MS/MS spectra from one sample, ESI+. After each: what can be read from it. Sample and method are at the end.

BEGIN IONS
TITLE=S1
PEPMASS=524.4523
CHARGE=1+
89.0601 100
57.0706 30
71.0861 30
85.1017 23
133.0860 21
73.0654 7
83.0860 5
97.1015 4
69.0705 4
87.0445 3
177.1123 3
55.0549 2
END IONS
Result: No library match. Formula: undetermined. Small ions: 89.0601 C4H9O2+, 85.1017 C6H13+, 73.0654 C4H9O+, 71.0861 C5H11+, 57.0706 C4H9+. Retention 490 s.

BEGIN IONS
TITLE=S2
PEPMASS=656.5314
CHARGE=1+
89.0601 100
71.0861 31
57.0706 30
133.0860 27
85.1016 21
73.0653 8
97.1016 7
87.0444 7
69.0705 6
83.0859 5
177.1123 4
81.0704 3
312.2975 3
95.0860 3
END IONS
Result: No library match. Formula: undetermined. Small ions: 97.1016 C7H13+, 89.0601 C4H9O2+, 87.0444 C4H7O2+, 85.1016 C6H13+, 83.0859 C6H11+, 73.0653 C4H9O+, 71.0861 C5H11+, 69.0705 C5H9+, 57.0706 C4H9+. Retention 494 s.

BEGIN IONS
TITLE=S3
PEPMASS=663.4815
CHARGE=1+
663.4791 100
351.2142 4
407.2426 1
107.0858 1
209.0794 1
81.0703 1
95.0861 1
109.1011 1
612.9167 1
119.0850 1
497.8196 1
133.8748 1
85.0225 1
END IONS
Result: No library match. Formula: undetermined. Small ions: 109.1011 C8H13+, 107.0858 C8H11+, 95.0861 C7H11+, 81.0703 C6H9+. Retention 494 s.

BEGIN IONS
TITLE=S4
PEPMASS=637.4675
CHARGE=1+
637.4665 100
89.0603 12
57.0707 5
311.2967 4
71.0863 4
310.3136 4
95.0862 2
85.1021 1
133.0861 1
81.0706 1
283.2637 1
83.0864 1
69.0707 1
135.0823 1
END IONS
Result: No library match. Formula: undetermined. Small ions: 95.0862 C7H11+, 89.0603 C4H9O2+, 83.0864 C6H11+, 81.0706 C6H9+, 71.0863 C5H11+, 69.0707 C5H9+, 57.0707 C4H9+. Retention 489 s.

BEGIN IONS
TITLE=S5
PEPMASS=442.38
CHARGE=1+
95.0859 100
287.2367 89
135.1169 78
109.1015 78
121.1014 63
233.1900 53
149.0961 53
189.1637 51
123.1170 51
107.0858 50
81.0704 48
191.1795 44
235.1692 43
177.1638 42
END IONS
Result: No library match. Formula: undetermined. Small ions: 109.1015 C8H13+, 107.0858 C8H11+, 95.0859 C7H11+, 81.0704 C6H9+. Retention 494 s.

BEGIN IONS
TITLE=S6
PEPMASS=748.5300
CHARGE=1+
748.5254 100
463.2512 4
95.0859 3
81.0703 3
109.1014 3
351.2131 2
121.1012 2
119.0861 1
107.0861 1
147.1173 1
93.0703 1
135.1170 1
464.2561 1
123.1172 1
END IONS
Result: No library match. Formula: undetermined. Small ions: 119.0861 C9H11+, 109.1014 C8H13+, 107.0861 C8H11+, 95.0859 C7H11+, 93.0703 C7H9+, 81.0703 C6H9+. Retention 497 s.

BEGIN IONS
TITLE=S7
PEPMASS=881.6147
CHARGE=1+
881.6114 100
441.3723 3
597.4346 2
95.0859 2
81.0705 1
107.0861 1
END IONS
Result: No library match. Formula: undetermined. Small ions: 107.0861 C8H11+, 95.0859 C7H11+, 81.0705 C6H9+. Retention 495 s.

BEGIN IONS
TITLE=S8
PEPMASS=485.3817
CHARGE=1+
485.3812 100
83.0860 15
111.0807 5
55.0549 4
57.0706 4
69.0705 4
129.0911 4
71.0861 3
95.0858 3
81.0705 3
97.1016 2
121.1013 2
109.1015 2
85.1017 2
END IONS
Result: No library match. Formula: undetermined. Small ions: 129.0911 C7H13O2+, 111.0807 C7H11O+, 109.1015 C8H13+, 97.1016 C7H13+, 95.0858 C7H11+, 85.1017 C6H13+, 83.0860 C6H11+, 81.0705 C6H9+, 71.0861 C5H11+, 69.0705 C5H9+, 57.0706 C4H9+, 55.0549 C4H7+. Retention 494 s.

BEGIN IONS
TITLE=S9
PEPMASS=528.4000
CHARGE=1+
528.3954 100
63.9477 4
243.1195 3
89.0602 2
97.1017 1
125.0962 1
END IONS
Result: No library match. Formula: undetermined. Small ions: 125.0962 C8H13O+, 97.1017 C7H13+, 89.0602 C4H9O2+. Retention 504 s.

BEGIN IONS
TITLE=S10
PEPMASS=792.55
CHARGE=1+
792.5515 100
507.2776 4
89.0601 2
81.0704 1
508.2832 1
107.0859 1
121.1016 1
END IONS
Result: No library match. Formula: undetermined. Small ions: 107.0859 C8H11+, 89.0601 C4H9O2+, 81.0704 C6H9+. Retention 497 s.

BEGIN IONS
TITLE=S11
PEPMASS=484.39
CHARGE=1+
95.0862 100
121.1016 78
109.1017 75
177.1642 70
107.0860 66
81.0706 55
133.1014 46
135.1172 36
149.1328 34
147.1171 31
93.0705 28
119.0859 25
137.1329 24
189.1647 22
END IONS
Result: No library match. Formula: undetermined. Small ions: 137.1329 C10H17+, 119.0859 C9H11+, 109.1017 C8H13+, 107.0860 C8H11+, 95.0862 C7H11+, 93.0705 C7H9+, 81.0706 C6H9+. Retention 499 s.

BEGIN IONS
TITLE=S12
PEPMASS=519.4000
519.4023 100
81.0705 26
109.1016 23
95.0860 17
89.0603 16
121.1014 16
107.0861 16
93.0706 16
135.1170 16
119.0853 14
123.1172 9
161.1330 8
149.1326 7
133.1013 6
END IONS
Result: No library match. Formula: undetermined. Small ions: 119.0853 C9H11+, 109.1016 C8H13+, 107.0861 C8H11+, 95.0860 C7H11+, 93.0706 C7H9+, 89.0603 C4H9O2+, 81.0705 C6H9+. Retention 506 s.

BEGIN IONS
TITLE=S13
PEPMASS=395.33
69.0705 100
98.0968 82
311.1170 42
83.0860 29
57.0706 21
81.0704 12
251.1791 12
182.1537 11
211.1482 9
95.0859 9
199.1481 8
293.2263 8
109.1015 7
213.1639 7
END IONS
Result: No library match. Formula: undetermined. Small ions: 109.1015 C8H13+, 98.0968 C6H12N+, 95.0859 C7H11+, 83.0860 C6H11+, 81.0704 C6H9+, 69.0705 C5H9+, 57.0706 C4H9+. Retention 493 s.

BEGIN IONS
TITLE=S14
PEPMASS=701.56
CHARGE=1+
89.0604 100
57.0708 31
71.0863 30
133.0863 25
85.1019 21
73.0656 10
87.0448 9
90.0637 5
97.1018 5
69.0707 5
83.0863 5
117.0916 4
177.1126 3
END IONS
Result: C36H78NO11+; most likely C36H74O11 as [M+NH4]+. No structure assigned. Class: Organooxygen compounds. The selected precursor is its M+1 isotope peak. Confidence 0.88. Retention 489 s.

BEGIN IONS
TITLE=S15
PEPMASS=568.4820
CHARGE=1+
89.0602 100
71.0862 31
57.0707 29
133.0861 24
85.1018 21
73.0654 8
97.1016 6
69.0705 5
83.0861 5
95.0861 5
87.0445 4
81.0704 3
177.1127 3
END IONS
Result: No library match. Formula: undetermined. Small ions: 97.1016 C7H13+, 89.0602 C4H9O2+, 85.1018 C6H13+, 73.0654 C4H9O+, 71.0862 C5H11+, 57.0707 C4H9+. Retention 494 s.

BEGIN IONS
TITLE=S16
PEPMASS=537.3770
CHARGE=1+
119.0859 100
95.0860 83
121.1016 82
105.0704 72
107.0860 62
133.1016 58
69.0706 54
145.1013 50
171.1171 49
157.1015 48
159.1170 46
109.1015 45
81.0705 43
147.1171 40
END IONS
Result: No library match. Formula: undetermined. Small ions: 171.1171 C13H15+, 157.1015 C12H13+, 119.0859 C9H11+, 109.1015 C8H13+, 107.0860 C8H11+, 105.0704 C8H9+, 95.0860 C7H11+, 81.0705 C6H9+, 69.0706 C5H9+. Retention 501 s.

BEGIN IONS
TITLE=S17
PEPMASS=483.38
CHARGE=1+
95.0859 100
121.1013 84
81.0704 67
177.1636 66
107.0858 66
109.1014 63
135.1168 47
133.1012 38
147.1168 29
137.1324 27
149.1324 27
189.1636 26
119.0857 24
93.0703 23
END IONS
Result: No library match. Formula: undetermined. Small ions: 137.1324 C10H17+, 119.0857 C9H11+, 109.1014 C8H13+, 107.0858 C8H11+, 95.0859 C7H11+, 93.0703 C7H9+, 81.0704 C6H9+. Retention 497 s.

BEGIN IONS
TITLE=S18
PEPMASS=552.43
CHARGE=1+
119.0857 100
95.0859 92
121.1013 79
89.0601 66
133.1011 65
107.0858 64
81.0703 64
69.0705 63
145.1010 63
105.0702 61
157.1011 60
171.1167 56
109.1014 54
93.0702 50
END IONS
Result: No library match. Formula: undetermined. Small ions: 171.1167 C13H15+, 157.1011 C12H13+, 119.0857 C9H11+, 109.1014 C8H13+, 107.0858 C8H11+, 105.0702 C8H9+, 95.0859 C7H11+, 93.0702 C7H9+, 89.0601 C4H9O2+, 81.0703 C6H9+, 69.0705 C5H9+. Retention 503 s.

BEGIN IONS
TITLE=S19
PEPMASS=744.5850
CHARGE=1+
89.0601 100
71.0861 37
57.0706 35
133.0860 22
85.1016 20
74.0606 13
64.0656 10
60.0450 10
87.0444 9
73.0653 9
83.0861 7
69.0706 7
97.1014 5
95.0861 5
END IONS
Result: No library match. Formula: undetermined. Small ions: 97.1014 C7H13+, 95.0861 C7H11+, 89.0601 C4H9O2+, 87.0444 C4H7O2+, 85.1016 C6H13+, 83.0861 C6H11+, 74.0606 C3H8NO+, 73.0653 C4H9O+, 71.0861 C5H11+, 69.0706 C5H9+, 60.0450 C2H6NO+, 57.0706 C4H9+. Retention 491 s.

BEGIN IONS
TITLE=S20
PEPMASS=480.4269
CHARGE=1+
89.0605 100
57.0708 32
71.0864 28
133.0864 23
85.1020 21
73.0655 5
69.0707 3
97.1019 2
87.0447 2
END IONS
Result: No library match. Formula: undetermined. Small ions: 89.0605 C4H9O2+, 85.1020 C6H13+, 73.0655 C4H9O+. Retention 492 s.

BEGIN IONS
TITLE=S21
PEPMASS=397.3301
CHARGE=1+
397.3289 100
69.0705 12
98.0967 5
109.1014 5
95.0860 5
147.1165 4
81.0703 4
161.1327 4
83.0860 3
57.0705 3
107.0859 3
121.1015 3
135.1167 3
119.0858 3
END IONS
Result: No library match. Formula: undetermined. Small ions: 119.0858 C9H11+, 109.1014 C8H13+, 107.0859 C8H11+, 98.0967 C6H12N+, 95.0860 C7H11+, 83.0860 C6H11+, 81.0703 C6H9+, 69.0705 C5H9+, 57.0705 C4H9+. Retention 492 s.

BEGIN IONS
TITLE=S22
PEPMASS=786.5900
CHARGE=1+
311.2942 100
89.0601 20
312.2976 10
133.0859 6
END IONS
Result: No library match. Formula: undetermined. Small ions: 89.0601 C4H9O2+. Retention 496 s.

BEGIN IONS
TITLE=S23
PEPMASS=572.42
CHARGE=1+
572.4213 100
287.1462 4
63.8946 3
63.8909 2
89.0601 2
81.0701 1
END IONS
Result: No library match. Formula: undetermined. Small ions: 89.0601 C4H9O2+, 81.0701 C6H9+. Retention 503 s.

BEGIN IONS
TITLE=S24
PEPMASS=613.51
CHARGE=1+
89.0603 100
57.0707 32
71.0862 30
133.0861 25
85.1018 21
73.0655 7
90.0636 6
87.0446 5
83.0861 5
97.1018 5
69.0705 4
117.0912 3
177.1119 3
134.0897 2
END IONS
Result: C32H70NO9+; most likely C32H66O9 as [M+NH4]+. No structure assigned. The selected precursor is its M+1 isotope peak. Confidence 0.76. Retention 490 s.

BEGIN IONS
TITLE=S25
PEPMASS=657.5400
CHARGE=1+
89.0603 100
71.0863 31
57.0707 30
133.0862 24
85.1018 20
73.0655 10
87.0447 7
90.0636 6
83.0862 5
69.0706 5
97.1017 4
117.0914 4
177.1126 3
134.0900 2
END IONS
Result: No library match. Formula: undetermined. Small ions: 89.0603 C4H9O2+, 87.0447 C4H7O2+, 85.1018 C6H13+, 83.0862 C6H11+, 73.0655 C4H9O+, 71.0863 C5H11+. Retention 489 s.

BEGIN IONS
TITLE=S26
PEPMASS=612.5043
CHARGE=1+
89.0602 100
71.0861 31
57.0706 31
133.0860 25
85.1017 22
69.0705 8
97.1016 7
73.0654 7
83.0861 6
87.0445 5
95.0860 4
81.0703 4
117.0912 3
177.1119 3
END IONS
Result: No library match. Formula: undetermined. Small ions: 97.1016 C7H13+, 89.0602 C4H9O2+, 85.1017 C6H13+, 83.0861 C6H11+, 73.0654 C4H9O+, 71.0861 C5H11+, 69.0705 C5H9+, 57.0706 C4H9+. Retention 493 s.

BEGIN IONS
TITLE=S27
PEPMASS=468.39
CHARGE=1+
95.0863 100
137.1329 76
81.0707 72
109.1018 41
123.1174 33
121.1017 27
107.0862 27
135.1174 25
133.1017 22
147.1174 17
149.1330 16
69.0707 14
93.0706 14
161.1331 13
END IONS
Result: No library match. Formula: undetermined. Small ions: 137.1329 C10H17+, 109.1018 C8H13+, 107.0862 C8H11+, 95.0863 C7H11+, 93.0706 C7H9+, 81.0707 C6H9+. Retention 492 s.

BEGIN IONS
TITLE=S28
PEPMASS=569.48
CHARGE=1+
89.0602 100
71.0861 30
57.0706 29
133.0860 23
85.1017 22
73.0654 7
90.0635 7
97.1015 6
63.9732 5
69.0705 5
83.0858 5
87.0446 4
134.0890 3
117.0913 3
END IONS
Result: C30H66NO8+; most likely C30H62O8 as [M+NH4]+. No structure assigned. The selected precursor is its M+1 isotope peak. Confidence 0.75. Retention 491 s.

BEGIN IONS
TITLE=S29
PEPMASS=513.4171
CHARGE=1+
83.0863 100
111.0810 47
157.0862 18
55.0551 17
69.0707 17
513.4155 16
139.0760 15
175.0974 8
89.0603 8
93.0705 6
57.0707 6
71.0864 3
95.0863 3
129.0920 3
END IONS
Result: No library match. Formula: undetermined. Small ions: 157.0862 C8H13O3+, 139.0760 C8H11O2+, 111.0810 C7H11O+, 93.0705 C7H9+, 89.0603 C4H9O2+, 83.0863 C6H11+, 69.0707 C5H9+, 57.0707 C4H9+. Retention 492 s.

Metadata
Organism: Euphorbiaceae
Instrument: Q-Exactive Plus
Preparation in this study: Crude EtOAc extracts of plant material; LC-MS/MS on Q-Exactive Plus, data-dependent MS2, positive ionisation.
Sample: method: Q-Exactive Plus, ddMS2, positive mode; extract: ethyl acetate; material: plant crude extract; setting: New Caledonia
Study: New Caledonian Euphorbiaceae part2
Repository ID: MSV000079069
